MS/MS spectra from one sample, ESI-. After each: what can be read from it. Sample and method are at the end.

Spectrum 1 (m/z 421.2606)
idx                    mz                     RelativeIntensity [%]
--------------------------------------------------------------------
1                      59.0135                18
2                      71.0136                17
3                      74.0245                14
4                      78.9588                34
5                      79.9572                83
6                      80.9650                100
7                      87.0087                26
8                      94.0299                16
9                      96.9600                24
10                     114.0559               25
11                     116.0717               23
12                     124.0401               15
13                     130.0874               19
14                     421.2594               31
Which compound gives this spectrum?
Small ions: 130.0874 C6H12NO2-, 124.0401 C6H6NO2-, 116.0717 C5H10NO2-, 114.0559 C5H8NO2-, 94.0299 C5H4NO-, 87.0087 C3H3O3-, 74.0245 C2H4NO2-, 71.0136 C3H3O2-, 59.0135 C2H3O2-. No formula scored well. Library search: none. The spectrum may be mixed. Eluted at 462 s. CE 77.

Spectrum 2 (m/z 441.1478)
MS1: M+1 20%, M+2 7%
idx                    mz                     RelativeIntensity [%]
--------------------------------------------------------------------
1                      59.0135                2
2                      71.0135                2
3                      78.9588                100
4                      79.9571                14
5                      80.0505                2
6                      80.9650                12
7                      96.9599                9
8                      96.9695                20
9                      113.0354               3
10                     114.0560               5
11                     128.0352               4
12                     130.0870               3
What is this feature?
No formula scored well. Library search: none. Eluted at 462 s. CE 77.

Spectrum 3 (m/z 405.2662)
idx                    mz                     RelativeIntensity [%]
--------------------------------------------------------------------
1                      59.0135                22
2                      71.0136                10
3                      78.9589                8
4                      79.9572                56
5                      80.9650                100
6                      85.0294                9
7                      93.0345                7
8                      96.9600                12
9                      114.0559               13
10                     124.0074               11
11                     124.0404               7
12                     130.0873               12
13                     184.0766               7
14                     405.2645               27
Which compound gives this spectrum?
The ion is C24H37O5-. A better scan would help confirm this. Some main peaks are unassigned, so the spectrum may be mixed. The spectrum may be mixed. Eluted at 462 s. CE 77.

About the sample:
Species named by the depositors: Mus musculus
MS platform: Thermo Q Exactive Orbitrap
Sample: chromatography: HILIC; Merck SeQuant ZIC-pHILIC (150 x 2.1mm,5um); material: Feces
Dataset: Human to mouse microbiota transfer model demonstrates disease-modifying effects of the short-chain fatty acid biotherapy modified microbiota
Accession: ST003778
